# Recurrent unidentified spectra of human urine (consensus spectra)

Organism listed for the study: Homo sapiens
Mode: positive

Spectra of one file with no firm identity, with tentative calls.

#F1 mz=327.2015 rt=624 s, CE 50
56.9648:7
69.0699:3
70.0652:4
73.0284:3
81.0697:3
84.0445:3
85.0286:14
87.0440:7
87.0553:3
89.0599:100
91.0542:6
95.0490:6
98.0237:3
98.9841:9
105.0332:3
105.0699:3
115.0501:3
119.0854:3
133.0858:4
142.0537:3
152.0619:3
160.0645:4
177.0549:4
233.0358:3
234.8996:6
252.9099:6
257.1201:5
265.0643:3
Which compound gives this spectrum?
Tentatively heptaethylene glycol, OCCOCCOCCOCCOCCOCCOCCO (C14H30O8, [M+H]+). Class: Organooxygen compounds.
Possible structures for C14H30O8 [M+H]+ (probability): heptaethylene glycol, OCCOCCOCCOCCOCCOCCOCCO (0.67); not listed (0.33)
Peak assignments: 85.0286 = C4H5O2+; 87.0440 = C4H7O2+; 89.0599 = C4H9O2+; 91.0542 = C7H7+; 95.0490 = C6H7O+; 133.0858 = C6H13O3+

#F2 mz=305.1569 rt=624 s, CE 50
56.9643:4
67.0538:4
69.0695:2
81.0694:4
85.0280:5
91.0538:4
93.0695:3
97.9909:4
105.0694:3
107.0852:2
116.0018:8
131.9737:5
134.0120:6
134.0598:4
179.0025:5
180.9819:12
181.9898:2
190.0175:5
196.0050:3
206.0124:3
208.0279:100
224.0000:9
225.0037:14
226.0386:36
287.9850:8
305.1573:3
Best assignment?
The ion is C12H26NaO7+. This ion alone may not settle the call. Much of the strong signal is not assigned to this ion.

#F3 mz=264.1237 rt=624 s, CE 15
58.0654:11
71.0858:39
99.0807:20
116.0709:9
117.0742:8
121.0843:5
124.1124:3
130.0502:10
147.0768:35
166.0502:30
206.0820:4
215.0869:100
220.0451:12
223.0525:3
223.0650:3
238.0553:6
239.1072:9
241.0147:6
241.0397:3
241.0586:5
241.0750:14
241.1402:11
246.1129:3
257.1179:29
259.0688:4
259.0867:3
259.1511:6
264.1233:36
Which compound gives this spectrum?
Fragments with one fitting formula: 130.0502 C5H8NO3+, 116.0709 C5H10NO2+, 99.0807 C6H11O+, 71.0858 C5H11+, 58.0654 C3H8N+.

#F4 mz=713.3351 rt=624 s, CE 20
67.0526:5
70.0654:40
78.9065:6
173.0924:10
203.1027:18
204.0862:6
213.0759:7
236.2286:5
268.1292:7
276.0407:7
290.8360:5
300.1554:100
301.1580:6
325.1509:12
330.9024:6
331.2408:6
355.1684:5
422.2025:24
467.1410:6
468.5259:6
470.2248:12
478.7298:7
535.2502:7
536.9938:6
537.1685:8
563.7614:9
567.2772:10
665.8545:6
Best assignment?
Fragments with one fitting formula: 173.0924 C7H13N2O3+, 70.0654 C4H8N+. Possible markers: 70.0654 (proline immonium).

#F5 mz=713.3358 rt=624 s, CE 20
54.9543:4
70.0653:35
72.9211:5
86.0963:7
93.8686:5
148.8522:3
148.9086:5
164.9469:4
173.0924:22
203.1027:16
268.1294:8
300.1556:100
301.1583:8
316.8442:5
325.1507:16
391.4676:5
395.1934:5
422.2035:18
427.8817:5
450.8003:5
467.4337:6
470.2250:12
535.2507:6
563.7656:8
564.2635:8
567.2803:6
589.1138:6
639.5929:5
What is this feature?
Fragments with one fitting formula: 173.0924 C7H13N2O3+, 86.0963 C5H12N+, 70.0653 C4H8N+. Possible markers: 70.0653 (proline immonium). Tentative formulas, best first: C31H49N6O13+ 0.08.

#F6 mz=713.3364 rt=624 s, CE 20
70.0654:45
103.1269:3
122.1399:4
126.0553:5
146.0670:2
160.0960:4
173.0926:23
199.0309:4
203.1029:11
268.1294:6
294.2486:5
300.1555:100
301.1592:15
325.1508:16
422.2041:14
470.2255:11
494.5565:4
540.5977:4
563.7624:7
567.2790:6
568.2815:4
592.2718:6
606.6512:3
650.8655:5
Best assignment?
Fragments with one fitting formula: 173.0926 C7H13N2O3+, 70.0654 C4H8N+. Possible markers: 70.0654 (proline immonium). Tentative formulas, best first: C31H49N6O13+ 0.10.

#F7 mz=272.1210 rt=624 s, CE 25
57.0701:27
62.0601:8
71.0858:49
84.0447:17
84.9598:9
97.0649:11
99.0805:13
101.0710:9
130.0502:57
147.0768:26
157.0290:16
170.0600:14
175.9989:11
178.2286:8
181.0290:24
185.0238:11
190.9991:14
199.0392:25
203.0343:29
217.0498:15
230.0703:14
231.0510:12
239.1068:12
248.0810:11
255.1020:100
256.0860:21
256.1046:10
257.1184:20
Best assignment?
Fragments with one fitting formula: 147.0768 C5H11N2O3+, 130.0502 C5H8NO3+, 101.0710 C4H9N2O+, 84.0447 C4H6NO+, 71.0858 C5H11+, 62.0601 C2H8NO+, 57.0701 C4H9+. Possible markers: 84.0447 (glutamate or glutamine fragment).

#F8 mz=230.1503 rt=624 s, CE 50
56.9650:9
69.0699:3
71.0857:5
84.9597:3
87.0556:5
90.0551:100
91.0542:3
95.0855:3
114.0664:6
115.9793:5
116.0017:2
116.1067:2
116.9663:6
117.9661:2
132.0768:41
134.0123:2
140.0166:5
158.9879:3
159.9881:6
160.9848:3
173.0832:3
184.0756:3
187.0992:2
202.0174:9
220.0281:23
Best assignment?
Likely formula C10H19N3O3 ([M+H]+, ion C10H20N3O3+). Class: Carboxylic acids and derivatives.
Peak assignments: 71.0857 = C5H11+; 87.0556 = C3H7N2O+; 90.0551 = C3H8NO2+; 114.0664 = C4H8N3O+; 132.0768 = C4H10N3O2+

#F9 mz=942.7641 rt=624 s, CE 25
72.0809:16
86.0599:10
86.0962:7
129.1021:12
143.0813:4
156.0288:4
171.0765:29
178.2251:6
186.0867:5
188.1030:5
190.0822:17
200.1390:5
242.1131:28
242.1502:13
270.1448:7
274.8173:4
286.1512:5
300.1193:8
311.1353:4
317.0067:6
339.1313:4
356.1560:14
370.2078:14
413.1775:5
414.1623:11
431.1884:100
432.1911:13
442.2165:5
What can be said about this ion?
Fragments with one fitting formula: 171.0765 C7H11N2O3+, 129.1021 C6H13N2O+, 86.0962 C5H12N+, 86.0599 C4H8NO+, 72.0809 C4H10N+.

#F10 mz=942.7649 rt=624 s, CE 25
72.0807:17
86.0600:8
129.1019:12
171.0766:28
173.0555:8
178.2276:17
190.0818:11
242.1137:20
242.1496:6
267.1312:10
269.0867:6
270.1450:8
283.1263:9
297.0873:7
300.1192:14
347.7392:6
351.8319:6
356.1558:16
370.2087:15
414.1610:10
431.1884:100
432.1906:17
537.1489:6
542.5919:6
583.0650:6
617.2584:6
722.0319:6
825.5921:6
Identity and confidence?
Fragments with one fitting formula: 173.0555 C6H9N2O4+, 171.0766 C7H11N2O3+, 86.0600 C4H8NO+, 72.0807 C4H10N+.

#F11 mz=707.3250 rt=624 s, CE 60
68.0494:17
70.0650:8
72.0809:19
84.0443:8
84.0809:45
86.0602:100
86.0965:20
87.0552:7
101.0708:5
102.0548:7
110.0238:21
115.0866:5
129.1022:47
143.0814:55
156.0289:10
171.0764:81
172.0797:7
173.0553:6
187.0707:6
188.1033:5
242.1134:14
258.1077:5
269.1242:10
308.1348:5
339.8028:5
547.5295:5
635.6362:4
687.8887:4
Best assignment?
Fragments with one fitting formula: 171.0764 C7H11N2O3+, 143.0814 C6H11N2O2+, 129.1022 C6H13N2O+, 115.0866 C5H11N2O+, 110.0238 C5H4NO2+, 102.0548 C4H8NO2+, 87.0552 C3H7N2O+, 86.0965 C5H12N+, 86.0602 C4H8NO+, 84.0809 C5H10N+, 84.0443 C4H6NO+, 72.0809 C4H10N+, 70.0650 C4H8N+, 68.0494 C4H6N+. Possible markers: 86.0965 (leucine or isoleucine immonium), 84.0809 (lysine or pipecolate immonium).

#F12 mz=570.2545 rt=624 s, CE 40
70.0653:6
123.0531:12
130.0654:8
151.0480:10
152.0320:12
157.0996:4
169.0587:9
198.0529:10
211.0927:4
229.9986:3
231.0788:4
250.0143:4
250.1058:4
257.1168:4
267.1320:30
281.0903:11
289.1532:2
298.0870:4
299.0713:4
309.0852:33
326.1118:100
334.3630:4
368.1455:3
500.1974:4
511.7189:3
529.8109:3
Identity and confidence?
Fragments with one fitting formula: 130.0654 C9H8N+, 70.0653 C4H8N+.

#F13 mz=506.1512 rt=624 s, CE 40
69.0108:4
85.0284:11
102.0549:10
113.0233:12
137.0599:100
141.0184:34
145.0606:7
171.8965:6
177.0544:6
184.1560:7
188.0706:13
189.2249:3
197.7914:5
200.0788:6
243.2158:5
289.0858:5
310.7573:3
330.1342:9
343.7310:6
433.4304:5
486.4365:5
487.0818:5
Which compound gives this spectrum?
Tentative composition C20H28NO14+.
Peak assignments: 85.0284 = C4H5O2+; 113.0233 = C5H5O3+; 137.0599 = C8H9O2+; 141.0184 = C6H5O4+; 177.0544 = C10H9O3+; 188.0706 = C11H10NO2+; 330.1342 = C18H20NO5+

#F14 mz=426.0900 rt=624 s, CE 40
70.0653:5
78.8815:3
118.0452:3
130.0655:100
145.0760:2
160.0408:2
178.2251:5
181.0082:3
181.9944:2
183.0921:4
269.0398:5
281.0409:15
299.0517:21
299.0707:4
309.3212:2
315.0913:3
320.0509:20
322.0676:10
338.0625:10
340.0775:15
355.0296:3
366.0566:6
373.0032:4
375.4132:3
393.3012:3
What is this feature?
Fragments with one fitting formula: 130.0655 C9H8N+. Possible markers: 130.0655 (indole methylene).

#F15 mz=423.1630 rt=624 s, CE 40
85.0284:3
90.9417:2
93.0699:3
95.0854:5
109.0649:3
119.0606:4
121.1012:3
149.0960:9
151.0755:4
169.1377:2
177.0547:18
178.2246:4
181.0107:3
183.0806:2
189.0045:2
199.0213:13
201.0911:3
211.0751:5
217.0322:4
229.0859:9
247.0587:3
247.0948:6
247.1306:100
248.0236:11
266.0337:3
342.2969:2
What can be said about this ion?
Likely formula C19H28O9 ([M+Na]+, ion C19H28NaO9+).
Peak assignments: 95.0854 = C7H11+; 149.0960 = C10H13O+; 177.0547 = C10H9O3+; 199.0213 = C6H8NaO6+; 211.0751 = C14H11O2+; 217.0322 = C6H10NaO7+; 229.0859 = C14H13O3+; 247.0948 = C12H16NaO4+; 247.1306 = C13H20NaO3+

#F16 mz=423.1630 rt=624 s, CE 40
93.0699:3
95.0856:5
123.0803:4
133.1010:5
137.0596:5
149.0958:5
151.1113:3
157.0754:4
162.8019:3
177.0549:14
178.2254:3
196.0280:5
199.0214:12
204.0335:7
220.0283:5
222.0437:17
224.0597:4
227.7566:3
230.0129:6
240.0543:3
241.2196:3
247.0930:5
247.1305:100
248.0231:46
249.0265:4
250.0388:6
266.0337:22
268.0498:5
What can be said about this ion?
Likely formula C19H28O9 ([M+Na]+, ion C19H28NaO9+).
Peak assignments: 95.0856 = C7H11+; 123.0803 = C8H11O+; 133.1010 = C10H13+; 137.0596 = C8H9O2+; 149.0958 = C10H13O+; 177.0549 = C10H9O3+; 199.0214 = C6H8NaO6+; 247.1305 = C13H20NaO3+

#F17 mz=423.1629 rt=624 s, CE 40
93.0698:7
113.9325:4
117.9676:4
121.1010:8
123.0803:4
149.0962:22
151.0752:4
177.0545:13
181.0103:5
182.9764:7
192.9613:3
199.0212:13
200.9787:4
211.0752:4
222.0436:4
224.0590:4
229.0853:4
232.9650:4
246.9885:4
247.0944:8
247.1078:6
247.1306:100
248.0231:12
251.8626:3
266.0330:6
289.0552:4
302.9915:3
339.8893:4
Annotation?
Likely formula C19H28O9 ([M+Na]+, ion C19H28NaO9+).
Peak assignments: 93.0698 = C7H9+; 121.1010 = C9H13+; 149.0962 = C10H13O+; 151.0752 = C9H11O2+; 177.0545 = C10H9O3+; 181.0103 = C6H6NaO5+; 199.0212 = C6H8NaO6+; 211.0752 = C14H11O2+; 229.0853 = C14H13O3+; 247.0944 = C12H16NaO4+; 247.1306 = C13H20NaO3+; 289.0552 = C11H13O9+

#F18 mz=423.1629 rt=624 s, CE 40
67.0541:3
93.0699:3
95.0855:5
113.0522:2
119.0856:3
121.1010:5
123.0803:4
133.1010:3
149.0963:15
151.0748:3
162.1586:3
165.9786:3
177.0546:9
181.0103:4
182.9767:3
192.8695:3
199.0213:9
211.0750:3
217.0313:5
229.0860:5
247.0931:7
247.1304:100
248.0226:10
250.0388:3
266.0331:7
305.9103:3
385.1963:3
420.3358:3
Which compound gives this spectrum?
Likely formula C19H28O9 ([M+Na]+, ion C19H28NaO9+).
Peak assignments: 95.0855 = C7H11+; 121.1010 = C9H13+; 123.0803 = C8H11O+; 149.0963 = C10H13O+; 177.0546 = C10H9O3+; 199.0213 = C6H8NaO6+; 217.0313 = C6H10NaO7+; 229.0860 = C14H13O3+; 247.1304 = C13H20NaO3+

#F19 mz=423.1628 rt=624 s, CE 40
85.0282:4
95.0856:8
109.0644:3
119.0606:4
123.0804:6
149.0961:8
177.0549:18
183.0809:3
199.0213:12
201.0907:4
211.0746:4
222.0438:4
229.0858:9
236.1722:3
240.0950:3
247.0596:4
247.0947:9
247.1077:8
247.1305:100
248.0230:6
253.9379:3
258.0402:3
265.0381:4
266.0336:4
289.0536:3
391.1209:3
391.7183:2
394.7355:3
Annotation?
Likely formula C19H28O9 ([M+Na]+, ion C19H28NaO9+).
Peak assignments: 85.0282 = C4H5O2+; 95.0856 = C7H11+; 123.0804 = C8H11O+; 149.0961 = C10H13O+; 177.0549 = C10H9O3+; 199.0213 = C6H8NaO6+; 201.0907 = C13H13O2+; 229.0858 = C14H13O3+; 247.0947 = C12H16NaO4+; 247.1305 = C13H20NaO3+
